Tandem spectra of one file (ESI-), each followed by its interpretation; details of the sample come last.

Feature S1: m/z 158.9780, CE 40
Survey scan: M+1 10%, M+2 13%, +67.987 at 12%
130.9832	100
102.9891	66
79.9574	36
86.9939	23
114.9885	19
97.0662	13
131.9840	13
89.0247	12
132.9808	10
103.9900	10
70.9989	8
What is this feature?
Precursor loses CO to 130.9832, CO2 to 114.9885. Observed at 218 s.

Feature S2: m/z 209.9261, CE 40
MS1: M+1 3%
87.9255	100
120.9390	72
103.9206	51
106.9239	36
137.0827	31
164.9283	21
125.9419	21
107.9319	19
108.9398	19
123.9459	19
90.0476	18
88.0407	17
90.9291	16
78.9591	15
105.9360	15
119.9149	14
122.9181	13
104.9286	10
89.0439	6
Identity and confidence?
Likely inorganic or metal-containing ion. Observed at 219 s.

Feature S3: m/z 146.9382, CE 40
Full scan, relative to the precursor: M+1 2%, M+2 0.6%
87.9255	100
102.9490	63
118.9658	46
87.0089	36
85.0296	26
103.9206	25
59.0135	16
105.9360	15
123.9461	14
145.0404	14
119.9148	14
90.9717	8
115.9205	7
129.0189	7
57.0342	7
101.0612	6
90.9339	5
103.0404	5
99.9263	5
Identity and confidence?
Likely inorganic or metal-containing ion. Observed at 220 s.

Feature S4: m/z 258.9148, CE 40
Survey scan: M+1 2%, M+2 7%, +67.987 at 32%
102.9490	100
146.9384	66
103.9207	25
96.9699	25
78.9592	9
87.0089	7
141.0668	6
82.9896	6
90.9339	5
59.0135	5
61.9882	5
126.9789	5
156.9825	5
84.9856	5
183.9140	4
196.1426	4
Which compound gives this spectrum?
Likely inorganic or metal-containing ion. Observed at 220 s.

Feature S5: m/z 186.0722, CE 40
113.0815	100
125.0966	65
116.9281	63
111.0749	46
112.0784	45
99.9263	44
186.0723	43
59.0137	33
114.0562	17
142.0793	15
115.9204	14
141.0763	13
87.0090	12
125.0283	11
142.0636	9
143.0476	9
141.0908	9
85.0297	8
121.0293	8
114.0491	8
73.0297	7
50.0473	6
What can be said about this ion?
No confident match or formula. Observed at 220 s.

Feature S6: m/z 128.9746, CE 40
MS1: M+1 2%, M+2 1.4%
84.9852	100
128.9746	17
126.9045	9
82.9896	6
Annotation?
Precursor loses CO2 to 84.9852. Candidate ion formulas, none certain: C5H2ClO2- 0.32. Observed at 221 s.

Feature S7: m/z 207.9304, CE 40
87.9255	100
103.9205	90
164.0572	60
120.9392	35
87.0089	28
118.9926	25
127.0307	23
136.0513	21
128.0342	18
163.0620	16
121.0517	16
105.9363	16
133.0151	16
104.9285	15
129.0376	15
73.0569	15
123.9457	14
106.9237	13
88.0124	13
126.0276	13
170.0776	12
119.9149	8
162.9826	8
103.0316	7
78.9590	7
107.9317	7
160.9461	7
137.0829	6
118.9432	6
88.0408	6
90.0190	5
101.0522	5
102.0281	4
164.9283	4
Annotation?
Likely inorganic or metal-containing ion. This scan alone may not settle the call. Observed at 221 s.

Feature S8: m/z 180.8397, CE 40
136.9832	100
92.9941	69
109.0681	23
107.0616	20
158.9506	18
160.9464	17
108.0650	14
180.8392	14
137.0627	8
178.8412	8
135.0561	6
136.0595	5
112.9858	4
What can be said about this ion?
Likely inorganic or metal-containing ion. This scan alone may not settle the call. The spectrum may be mixed. Observed at 221 s.

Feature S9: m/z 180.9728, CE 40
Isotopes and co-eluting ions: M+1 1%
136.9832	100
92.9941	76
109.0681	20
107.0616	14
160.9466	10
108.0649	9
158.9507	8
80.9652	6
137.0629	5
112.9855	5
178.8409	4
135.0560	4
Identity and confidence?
Likely inorganic or metal-containing ion. Observed at 222 s.

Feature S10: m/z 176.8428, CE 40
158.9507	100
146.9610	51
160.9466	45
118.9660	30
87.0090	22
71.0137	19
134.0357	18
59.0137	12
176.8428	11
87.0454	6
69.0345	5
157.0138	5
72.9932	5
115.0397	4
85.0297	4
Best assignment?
Unknown. The spectrum may be mixed. Observed at 225 s.

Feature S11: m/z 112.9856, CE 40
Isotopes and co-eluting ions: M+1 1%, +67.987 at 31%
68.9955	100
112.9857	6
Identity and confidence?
[M-H]- of C2HF3O2, probably Trifluoroacetic acid, O=C(O)C(F)(F)F. Likely class: Carboxylic acids and derivatives. This scan alone may not settle the call. Observed at 227 s.
Possible structures for C2HF3O2 [M-H]- (probability): Trifluoroacetic acid, O=C(O)C(F)(F)F, p=0.77; something else, p=0.23
Peaks: 112.9857 precursor; 68.9955 CF3- (CO2 lost)

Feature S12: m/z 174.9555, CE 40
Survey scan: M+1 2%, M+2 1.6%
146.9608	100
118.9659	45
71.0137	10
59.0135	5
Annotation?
Likely inorganic or metal-containing ion. Observed at 228 s.

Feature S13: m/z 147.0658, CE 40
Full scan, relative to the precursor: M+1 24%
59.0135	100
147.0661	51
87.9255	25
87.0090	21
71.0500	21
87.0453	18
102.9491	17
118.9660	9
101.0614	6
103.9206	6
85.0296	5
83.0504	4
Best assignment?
Precursor loses C2H4O2 to 87.0453. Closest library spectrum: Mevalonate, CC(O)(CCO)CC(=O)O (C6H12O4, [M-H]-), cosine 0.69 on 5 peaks; too weak to name it. Observed at 231 s.

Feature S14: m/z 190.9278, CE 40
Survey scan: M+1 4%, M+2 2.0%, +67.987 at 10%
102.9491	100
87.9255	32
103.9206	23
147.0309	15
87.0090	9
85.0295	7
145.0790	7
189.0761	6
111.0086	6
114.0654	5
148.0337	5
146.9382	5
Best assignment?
Likely inorganic or metal-containing ion. Observed at 231 s.

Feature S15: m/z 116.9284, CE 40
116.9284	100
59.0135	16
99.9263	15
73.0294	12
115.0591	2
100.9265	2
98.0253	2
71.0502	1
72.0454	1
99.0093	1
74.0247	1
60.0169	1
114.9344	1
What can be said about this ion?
No confident match or formula. Observed at 232 s.

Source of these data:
Sample origin: Caenorhabditis elegans
Sample: treatment: heat shock; method: negative mode; fraction: 4-4.5 min; fractionation: fraction 4-4.5 min
Data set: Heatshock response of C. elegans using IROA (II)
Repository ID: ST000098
